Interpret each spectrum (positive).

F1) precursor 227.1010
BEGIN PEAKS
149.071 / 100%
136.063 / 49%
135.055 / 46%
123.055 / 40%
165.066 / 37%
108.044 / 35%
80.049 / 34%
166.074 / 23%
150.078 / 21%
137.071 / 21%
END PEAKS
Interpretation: Likely formula C10H14N2O4 ([M+H]+, ion C10H15N2O4+). (p = 0.83). Retention 1.4 min.
Peaks: 80.049: C5H6N+ | 108.044: C6H6NO+ | 123.055: C6H7N2O+ | 135.055: C7H7N2O+ loss of C3H8O3 | 136.063: C7H8N2O+• | 137.071: C7H9N2O+ loss of C3H6O3 | 149.071: C8H9N2O+ loss of C2H6O3 | 165.066: C8H9N2O2+ loss of C2H6O2 | 166.074: C8H10N2O2+•

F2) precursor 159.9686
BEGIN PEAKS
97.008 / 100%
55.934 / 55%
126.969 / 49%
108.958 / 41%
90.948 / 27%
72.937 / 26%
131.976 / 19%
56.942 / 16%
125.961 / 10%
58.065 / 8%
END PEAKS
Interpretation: Likely inorganic or metal-containing ion. (p = 0.80). Retention 0.3 min.

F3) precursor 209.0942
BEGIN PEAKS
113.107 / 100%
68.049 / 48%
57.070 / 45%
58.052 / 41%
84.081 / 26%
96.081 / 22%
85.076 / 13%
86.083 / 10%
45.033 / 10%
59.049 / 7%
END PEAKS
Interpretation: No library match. Formula candidates: C7H17N2O3S+ 0.41. Small ions: 113.107 C6H13N2+, 85.076 C4H9N2+, 84.081 C5H10N+, 59.049 C3H7O+, 57.070 C4H9+, 45.033 C2H5O+. Possible markers: 84.081 (lysine or pipecolate immonium). Retention 1.4 min.

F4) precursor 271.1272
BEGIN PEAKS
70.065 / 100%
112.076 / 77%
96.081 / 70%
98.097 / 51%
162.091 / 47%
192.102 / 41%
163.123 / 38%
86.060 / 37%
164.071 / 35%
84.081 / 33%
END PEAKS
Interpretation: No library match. Formula candidates: C12H19N2O5+ 0.58. Top candidate: [M+H]+ of C12H18N2O5. Assuming C12H19N2O5+: fragment formulas: 192.102 C11H14NO2+, 164.071 C9H10NO2+, 163.123 C10H15N2+, 162.091 C10H12NO+, 112.076 C6H10NO+, 98.097 C6H12N+, 96.081 C6H10N+, 86.060 C4H8NO+, 84.081 C5H10N+, 70.065 C4H8N+. Retention 1.5 min.

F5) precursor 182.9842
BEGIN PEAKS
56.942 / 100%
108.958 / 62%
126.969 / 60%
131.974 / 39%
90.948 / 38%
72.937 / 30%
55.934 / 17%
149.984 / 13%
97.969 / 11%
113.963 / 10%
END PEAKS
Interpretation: Likely inorganic or metal-containing ion. (p = 0.65). Retention 0.5 min.

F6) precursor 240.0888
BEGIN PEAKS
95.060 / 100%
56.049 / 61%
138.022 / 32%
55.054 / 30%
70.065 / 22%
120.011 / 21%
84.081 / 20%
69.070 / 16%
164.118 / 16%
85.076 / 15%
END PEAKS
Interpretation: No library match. No formula scored well. Small ions: 164.118 C9H14N3+, 95.060 C5H7N2+, 85.076 C4H9N2+, 84.081 C5H10N+, 70.065 C4H8N+, 69.070 C5H9+, 56.049 C3H6N+, 55.054 C4H7+. Possible markers: 84.081 (lysine or pipecolate immonium), 70.065 (proline immonium). Retention 1.6 min.

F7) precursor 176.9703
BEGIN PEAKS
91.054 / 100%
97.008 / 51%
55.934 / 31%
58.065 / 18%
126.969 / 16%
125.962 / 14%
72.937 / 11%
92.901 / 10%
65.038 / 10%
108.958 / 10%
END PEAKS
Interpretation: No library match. No formula scored well. Retention 0.4 min.

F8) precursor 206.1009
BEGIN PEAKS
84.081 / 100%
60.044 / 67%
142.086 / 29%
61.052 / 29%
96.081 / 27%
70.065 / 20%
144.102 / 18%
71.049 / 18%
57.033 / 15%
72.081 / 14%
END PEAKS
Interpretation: Likely formula C8H15NO5 ([M+H]+, ion C8H16NO5+). (p = 0.82). Retention 1.1 min.
Peaks: 57.033: C3H5O+ | 60.044: C2H6NO+ | 70.065: C4H8N+ | 71.049: C4H7O+ | 72.081: C4H10N+ | 84.081: C5H10N+ | 96.081: C6H10N+ | 142.086: C7H12NO2+ loss of CH2O2 + H2O | 144.102: C7H14NO2+ loss of CH2O3
Chance of each structure for C8H15NO5 [M+H]+: C[N+](C)([O-])C(CCCC(=O)O)C(=O)O (in silico) (19%) | 2-ethyl-2-[ethyl(hydroxy)amino]butanedioic acid, CCN(O)C(CC)(CC(=O)O)C(=O)O (3%) | something else (78%)

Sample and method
Species: Scopalina hapalia
Sample: material: marine sponge; extract: dichloromethane-methanol (1:1) crude extract; method: UHPLC-HRMS/MS positive mode
Study: Scopalina crude extracts
Keywords: Marine sponge
